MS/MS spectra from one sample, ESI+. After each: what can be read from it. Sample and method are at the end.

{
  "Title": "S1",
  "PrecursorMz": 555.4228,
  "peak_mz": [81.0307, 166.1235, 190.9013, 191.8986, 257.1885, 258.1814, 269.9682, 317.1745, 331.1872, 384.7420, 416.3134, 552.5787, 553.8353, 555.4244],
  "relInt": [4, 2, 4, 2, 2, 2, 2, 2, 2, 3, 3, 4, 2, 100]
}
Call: Ion formula C30H60NaO7+; adduct and structure open. This scan alone may not settle the call. It comes off at 523 s.

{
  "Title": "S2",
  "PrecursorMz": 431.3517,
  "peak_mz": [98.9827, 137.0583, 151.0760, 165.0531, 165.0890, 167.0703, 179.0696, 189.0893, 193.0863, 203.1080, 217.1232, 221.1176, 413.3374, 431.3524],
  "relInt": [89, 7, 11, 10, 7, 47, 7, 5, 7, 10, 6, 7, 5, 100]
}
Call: Ion formula C28H47O3+; adduct and structure open. This scan alone may not settle the call. It comes off at 554 s.

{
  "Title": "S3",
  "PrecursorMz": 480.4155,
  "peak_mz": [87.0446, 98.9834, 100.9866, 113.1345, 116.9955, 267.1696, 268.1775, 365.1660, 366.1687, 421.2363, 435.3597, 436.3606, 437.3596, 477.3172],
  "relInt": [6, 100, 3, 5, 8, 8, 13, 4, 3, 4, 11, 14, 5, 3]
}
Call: Ion C26H59NO4P+, likely [M+NH4]+ of C26H55O4P; structure open. Likely class: Organic phosphoric acids and derivatives. It comes off at 537 s.
Annotated peaks: 435.3597 C24H52O4P+ (C2H7N lost) | 98.9834 H4O4P+
Possible structures for C26H55O4P [M+NH4]+ (probability): didodecyl ethyl phosphate, CCCCCCCCCCCCOP(=O)(OCC)OCCCCCCCCCCCC, p=0.30 | something else, p=0.70

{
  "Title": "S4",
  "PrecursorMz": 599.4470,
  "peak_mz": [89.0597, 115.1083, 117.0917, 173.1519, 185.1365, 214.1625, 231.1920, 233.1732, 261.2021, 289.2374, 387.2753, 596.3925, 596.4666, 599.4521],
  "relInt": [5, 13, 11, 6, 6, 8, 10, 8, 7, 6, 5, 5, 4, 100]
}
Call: Tentative composition C32H64NaO8+. This scan alone may not settle the call. It comes off at 520 s.

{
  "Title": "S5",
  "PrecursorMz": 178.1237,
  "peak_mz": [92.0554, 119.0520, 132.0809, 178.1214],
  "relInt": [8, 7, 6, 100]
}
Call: Ion formula C11H16NO+; adduct and structure open. This scan alone may not settle the call. It comes off at 557 s.

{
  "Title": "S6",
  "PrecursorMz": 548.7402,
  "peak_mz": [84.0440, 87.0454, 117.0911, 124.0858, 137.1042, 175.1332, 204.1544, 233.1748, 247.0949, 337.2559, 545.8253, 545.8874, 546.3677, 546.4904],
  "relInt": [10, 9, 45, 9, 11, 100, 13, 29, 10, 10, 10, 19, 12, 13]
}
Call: Low-mass fragments fit 117.0911 C6H13O2+, 84.0440 C4H6NO+. It comes off at 530 s.

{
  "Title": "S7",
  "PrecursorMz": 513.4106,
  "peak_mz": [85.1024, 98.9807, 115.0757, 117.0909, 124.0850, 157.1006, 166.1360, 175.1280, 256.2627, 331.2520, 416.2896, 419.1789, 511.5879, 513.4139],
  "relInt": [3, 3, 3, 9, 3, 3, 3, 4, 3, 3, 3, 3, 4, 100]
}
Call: Tentative composition C28H58NaO6+. Another ion of the same compound would help confirm this. It comes off at 514 s.

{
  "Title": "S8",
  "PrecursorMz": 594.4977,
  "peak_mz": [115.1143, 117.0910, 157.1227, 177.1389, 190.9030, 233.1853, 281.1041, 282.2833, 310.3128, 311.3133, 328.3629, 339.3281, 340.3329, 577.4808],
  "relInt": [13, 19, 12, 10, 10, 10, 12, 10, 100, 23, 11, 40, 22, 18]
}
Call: Tentative composition C32H68NO8+. This scan alone may not settle the call. It comes off at 523 s.

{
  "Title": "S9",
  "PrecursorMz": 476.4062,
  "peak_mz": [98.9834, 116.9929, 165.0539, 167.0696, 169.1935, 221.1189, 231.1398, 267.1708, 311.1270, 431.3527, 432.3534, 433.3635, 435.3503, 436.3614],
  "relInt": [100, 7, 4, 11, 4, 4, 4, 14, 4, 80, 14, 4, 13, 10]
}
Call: Tentative composition C30H54NO3+. This scan alone may not settle the call. Much of the strong signal is not assigned to this ion. It comes off at 552 s.

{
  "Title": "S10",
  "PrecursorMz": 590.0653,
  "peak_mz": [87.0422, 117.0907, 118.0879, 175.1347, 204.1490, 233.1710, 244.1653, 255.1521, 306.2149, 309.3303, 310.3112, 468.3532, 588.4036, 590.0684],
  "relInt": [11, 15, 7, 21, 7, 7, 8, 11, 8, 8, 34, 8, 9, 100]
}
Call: Likely inorganic or metal-containing ion. This scan alone may not settle the call. It comes off at 539 s.

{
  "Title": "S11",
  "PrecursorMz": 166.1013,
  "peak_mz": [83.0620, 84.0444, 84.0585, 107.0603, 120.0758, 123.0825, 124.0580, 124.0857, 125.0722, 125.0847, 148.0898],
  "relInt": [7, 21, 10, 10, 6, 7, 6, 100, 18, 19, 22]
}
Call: Mass differences fit H2O to 148.0898. It comes off at 538 s.

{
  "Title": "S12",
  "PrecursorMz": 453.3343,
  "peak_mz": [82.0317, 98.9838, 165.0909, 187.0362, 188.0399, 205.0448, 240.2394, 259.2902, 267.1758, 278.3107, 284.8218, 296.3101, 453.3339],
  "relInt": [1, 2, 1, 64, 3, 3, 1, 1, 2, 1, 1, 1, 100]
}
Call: Tentative composition C28H46NaO3+. It comes off at 554 s.
Annotated peaks: 453.3339 C28H46NaO3+ precursor | 187.0362 C9H8NaO3+
Possible structures for C28H46O3 [M+Na]+ (probability): Cc1c(O)cc2c(c1C=O)OC(C)(CCCC(C)CCCC(C)CCCC(C)C)CC2, p=0.11 | Cc1cc(O)c(C=O)c2c1OC(C)(CCCC(C)CCCC(C)CCCC(C)C)CC2, p=0.10 | CC(=O)c1c(O)ccc2c1OC(C)(CCCC(C)CCCC(C)CCCC(C)C)CC2, p=0.06 | CC(=O)c1cc2c(cc1O)OC(C)(CCCC(C)CCCC(C)CCCC(C)C)CC2, p=0.04 | something else, p=0.69

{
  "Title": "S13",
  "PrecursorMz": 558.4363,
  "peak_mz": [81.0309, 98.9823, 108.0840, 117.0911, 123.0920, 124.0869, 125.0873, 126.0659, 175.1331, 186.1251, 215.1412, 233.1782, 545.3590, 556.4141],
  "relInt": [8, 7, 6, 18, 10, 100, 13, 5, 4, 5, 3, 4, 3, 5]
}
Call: Low-mass fragments fit 123.0920 C7H11N2+, 117.0911 C6H13O2+. It comes off at 534 s.

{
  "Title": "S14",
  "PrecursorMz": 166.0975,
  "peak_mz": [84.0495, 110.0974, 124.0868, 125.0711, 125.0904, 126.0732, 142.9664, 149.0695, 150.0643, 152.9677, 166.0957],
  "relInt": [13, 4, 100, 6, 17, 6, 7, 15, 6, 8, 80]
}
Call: Ion C8H12N3O+, likely [M+H]+ of C8H11N3O; structure open. Likely class: Organonitrogen compounds. This scan alone may not settle the call. It comes off at 507 s.
Annotated peaks: 166.0957 C8H12N3O+ precursor | 125.0711 C6H9N2O+ (C2H3N lost) | 124.0868 C6H10N3+ (C2H2O lost)

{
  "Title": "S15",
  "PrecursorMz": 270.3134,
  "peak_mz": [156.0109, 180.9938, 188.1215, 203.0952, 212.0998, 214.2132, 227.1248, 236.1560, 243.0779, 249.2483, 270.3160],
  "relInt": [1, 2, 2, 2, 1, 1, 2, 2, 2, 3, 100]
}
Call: Tentative composition C18H40N+. This scan alone may not settle the call. It comes off at 542 s.

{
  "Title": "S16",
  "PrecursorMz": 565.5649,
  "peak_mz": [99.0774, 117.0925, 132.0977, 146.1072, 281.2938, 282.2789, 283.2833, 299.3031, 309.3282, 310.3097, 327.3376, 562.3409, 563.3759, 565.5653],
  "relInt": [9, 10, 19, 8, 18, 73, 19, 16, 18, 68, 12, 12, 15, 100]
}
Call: [M+H]+ of C36H72N2O2; a weak lead is N-[2-(hexadecanoylamino)ethyl]octadecanamide, CCCCCCCCCCCCCCCCCC(=O)NCCNC(=O)CCCCCCCCCCCCCCC or something close to it. This scan alone may not settle the call. It comes off at 545 s.
Annotated peaks: 565.5653 C36H73N2O2+ precursor | 327.3376 C20H43N2O+ | 310.3097 C20H40NO+ | 299.3031 C18H39N2O+ | 282.2789 C18H36NO+ | 281.2938 C18H37N2+
Possible structures for C36H72N2O2 [M+H]+ (probability): N-[2-(hexadecanoylamino)ethyl]octadecanamide, CCCCCCCCCCCCCCCCCC(=O)NCCNC(=O)CCCCCCCCCCCCCCC, p=0.69 | something else, p=0.31

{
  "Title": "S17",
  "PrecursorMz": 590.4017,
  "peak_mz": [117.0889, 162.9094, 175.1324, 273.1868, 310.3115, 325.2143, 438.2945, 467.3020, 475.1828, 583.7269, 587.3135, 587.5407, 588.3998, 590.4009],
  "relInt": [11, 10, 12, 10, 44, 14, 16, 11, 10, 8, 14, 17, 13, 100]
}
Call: Tentative composition C32H57NNaO7+. Another ion of the same compound would help confirm this. It comes off at 540 s.

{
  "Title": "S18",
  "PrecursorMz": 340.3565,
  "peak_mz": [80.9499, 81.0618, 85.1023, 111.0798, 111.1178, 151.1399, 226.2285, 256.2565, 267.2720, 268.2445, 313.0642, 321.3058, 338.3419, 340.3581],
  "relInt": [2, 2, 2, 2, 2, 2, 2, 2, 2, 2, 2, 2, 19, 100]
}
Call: Tentative composition C22H46NO+. It comes off at 518 s.

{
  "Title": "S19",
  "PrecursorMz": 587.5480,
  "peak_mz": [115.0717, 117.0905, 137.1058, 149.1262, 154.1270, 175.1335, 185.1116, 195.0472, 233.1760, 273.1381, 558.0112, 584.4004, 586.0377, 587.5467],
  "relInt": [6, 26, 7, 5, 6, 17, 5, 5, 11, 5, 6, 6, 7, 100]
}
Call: Ion formula C36H72N2NaO2+; adduct and structure open. Another ion of the same compound would help confirm this. It comes off at 549 s.

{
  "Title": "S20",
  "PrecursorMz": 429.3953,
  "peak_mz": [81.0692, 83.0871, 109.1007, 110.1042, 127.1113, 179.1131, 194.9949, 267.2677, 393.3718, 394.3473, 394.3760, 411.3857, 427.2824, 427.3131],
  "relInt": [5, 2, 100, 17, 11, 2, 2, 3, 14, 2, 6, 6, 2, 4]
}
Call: Ion formula C26H53O4+; adduct and structure open. This scan alone may not settle the call. It comes off at 505 s.
Annotated peaks: 393.3718 C26H49O2+ (2 H2O lost) | 127.1113 C8H15O+ | 109.1007 C8H13+ | 81.0692 C6H9+

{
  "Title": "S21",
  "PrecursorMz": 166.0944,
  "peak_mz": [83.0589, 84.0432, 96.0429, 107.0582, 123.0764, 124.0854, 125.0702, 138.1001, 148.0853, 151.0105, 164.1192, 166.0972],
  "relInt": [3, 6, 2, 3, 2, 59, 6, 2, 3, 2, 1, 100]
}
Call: Tentative composition C10H13O2+. What was isolated is the M+1 isotope of that ion. It comes off at 555 s.

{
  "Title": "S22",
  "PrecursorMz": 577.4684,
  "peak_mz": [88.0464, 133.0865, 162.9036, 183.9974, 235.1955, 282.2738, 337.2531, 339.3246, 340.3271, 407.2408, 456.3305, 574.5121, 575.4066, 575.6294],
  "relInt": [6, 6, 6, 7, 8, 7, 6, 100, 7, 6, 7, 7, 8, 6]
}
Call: Tentative composition C32H65O8+. It comes off at 522 s.
Annotated peaks: 339.3246 C22H43O2+
Possible structures for C32H64O8 [M+H]+ (probability): CCCCCCCCCCCCCCCCCC(=O)OCCCCOCCOCCOCCOCCOCCO, p=0.15 | something else, p=0.85

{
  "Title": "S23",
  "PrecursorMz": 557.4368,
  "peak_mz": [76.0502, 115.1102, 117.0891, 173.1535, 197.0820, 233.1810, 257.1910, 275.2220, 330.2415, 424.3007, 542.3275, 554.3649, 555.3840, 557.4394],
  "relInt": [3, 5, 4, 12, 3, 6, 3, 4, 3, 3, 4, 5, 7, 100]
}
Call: Tentative composition C30H62NaO7+. Another ion of the same compound would help confirm this. It comes off at 513 s.

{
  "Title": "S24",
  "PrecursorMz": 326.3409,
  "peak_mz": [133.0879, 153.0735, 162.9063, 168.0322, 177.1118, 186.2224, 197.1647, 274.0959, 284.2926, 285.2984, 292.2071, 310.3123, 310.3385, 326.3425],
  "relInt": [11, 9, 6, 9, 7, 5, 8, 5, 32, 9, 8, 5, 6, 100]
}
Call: Tentative composition C21H44NO+. It comes off at 510 s.

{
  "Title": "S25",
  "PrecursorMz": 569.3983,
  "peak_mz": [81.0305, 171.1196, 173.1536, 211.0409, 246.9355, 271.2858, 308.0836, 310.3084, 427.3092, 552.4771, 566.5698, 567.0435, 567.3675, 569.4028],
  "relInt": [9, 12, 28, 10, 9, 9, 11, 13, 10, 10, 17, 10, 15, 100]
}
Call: Tentative composition C30H58NaO8+. This scan alone may not settle the call. It comes off at 514 s.

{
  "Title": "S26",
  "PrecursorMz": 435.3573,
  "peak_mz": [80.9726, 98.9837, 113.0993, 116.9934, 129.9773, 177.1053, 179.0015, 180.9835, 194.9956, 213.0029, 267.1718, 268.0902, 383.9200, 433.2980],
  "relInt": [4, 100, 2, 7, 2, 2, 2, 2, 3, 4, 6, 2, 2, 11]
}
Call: [M+H]+ of C24H51O4P; a weak lead is Tris(2-ethylhexyl)phosphate, CCCCC(CC)COP(=O)(OCC(CC)CCCC)OCC(CC)CCCC or something close to it. This scan alone may not settle the call. It comes off at 507 s.
Annotated peaks: 267.1718 C12H28O4P+ (C12H24 lost) | 98.9837 H4O4P+
Possible structures for C24H51O4P [M+H]+ (probability): Tris(2-ethylhexyl)phosphate, CCCCC(CC)COP(=O)(OCC(CC)CCCC)OCC(CC)CCCC, p=0.35 | didodecyl hydrogen phosphate, CCCCCCCCCCCCOP(=O)(O)OCCCCCCCCCCCC, p=0.04 | trioctyl phosphate, CCCCCCCCOP(=O)(OCCCCCCCC)OCCCCCCCC, p=0.03 | something else, p=0.58

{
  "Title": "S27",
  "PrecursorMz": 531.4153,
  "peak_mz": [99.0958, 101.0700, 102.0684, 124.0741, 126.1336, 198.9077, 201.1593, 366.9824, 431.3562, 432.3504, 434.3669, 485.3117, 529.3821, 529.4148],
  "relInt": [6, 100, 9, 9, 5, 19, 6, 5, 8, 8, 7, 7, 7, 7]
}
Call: Low-mass fragments fit 101.0700 C4H9N2O+. Formula candidates: C32H55N2O4+ 0.19. It comes off at 554 s.

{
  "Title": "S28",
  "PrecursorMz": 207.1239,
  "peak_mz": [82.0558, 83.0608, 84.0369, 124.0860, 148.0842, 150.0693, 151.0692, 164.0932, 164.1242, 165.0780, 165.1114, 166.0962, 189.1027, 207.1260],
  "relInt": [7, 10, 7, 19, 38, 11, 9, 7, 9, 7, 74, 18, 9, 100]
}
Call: Low-mass fragments fit 124.0860 C6H10N3+, 83.0608 C4H7N2+. It comes off at 549 s.

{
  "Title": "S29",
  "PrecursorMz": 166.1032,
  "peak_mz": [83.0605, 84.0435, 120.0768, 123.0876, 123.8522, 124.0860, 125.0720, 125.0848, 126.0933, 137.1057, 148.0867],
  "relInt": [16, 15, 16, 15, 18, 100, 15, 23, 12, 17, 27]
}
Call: Unassigned. It comes off at 516 s.

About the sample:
Source: Homo sapiens
MS platform: maXis
Study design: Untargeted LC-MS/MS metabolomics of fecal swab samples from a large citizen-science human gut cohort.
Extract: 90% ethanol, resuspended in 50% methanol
Material: feces
Data set: AmericanGut3K dataset
Tags: Fecal
